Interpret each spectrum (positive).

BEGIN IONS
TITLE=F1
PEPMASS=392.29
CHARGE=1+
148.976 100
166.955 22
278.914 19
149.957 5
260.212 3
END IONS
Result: Reads as siloxane background ion. A better scan would help confirm this. tR 2.4 min.

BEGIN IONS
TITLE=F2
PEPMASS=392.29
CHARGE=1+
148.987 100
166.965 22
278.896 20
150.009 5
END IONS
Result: Reads as siloxane background ion. A better scan would help confirm this. tR 2.4 min.

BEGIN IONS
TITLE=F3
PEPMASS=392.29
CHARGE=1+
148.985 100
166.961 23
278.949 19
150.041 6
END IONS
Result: Reads as siloxane background ion. A better scan would help confirm this. tR 2.4 min.

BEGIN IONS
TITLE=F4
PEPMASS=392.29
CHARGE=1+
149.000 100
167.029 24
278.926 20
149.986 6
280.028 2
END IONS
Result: Reads as siloxane background ion. A better scan would help confirm this. tR 2.4 min.

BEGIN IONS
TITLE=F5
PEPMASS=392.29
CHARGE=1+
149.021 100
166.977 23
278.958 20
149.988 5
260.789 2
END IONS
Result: Reads as siloxane background ion. A better scan would help confirm this. tR 2.4 min.

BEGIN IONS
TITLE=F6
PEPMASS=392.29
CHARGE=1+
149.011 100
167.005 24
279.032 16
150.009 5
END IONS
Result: Reads as siloxane background ion. A better scan would help confirm this. tR 2.5 min.

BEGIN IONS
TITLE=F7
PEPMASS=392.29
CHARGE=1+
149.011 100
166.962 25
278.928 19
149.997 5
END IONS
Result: Reads as siloxane background ion. A better scan would help confirm this. tR 2.5 min.

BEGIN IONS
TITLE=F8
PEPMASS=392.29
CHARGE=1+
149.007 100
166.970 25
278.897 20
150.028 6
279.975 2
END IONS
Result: Reads as siloxane background ion. A better scan would help confirm this. tR 2.5 min.

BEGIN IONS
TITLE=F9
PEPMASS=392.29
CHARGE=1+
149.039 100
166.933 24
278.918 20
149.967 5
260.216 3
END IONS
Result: Reads as siloxane background ion. A better scan would help confirm this. tR 2.5 min.

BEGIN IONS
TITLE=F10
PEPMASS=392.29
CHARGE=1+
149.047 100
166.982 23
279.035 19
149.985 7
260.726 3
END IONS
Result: Reads as siloxane background ion. tR 2.5 min.

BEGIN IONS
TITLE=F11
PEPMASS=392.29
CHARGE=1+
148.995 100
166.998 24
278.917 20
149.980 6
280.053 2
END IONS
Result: Reads as siloxane background ion. A better scan would help confirm this. tR 2.6 min.

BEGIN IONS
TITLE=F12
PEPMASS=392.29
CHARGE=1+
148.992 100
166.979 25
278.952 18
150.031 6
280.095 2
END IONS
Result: Reads as siloxane background ion. A better scan would help confirm this. tR 2.6 min.

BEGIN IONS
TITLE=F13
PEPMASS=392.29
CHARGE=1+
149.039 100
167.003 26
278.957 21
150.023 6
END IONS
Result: Reads as siloxane background ion. A better scan would help confirm this. tR 2.6 min.

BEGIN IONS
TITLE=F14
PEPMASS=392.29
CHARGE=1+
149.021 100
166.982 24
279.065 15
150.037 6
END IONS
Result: Reads as siloxane background ion. A better scan would help confirm this. tR 2.6 min.

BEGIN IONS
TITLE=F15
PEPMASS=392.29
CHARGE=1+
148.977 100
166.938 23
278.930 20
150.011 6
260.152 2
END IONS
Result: Reads as siloxane background ion. A better scan would help confirm this. tR 2.6 min.

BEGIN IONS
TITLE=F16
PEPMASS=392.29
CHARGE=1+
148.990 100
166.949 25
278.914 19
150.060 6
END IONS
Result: Reads as siloxane background ion. A better scan would help confirm this. tR 2.7 min.

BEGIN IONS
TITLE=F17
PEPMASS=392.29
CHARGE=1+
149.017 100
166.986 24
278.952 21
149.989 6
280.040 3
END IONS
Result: Reads as siloxane background ion. A better scan would help confirm this. tR 2.7 min.

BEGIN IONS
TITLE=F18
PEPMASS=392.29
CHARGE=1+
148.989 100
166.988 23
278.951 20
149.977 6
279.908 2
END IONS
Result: Reads as siloxane background ion. A better scan would help confirm this. tR 2.7 min.

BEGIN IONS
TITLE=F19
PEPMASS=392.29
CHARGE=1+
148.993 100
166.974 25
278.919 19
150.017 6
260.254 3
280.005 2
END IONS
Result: Reads as siloxane background ion. A better scan would help confirm this. tR 2.7 min.

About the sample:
Species: Thalassiosira pseudonana
MS platform: Thermo Scientific LTQ FT Ultra
Study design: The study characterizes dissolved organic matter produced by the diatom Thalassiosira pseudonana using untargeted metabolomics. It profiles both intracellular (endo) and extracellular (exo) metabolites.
This injection: extract: 90:10 water:acetonitrile; method: reverse phase LC, LTQ FT Ultra, ESI positive
Study: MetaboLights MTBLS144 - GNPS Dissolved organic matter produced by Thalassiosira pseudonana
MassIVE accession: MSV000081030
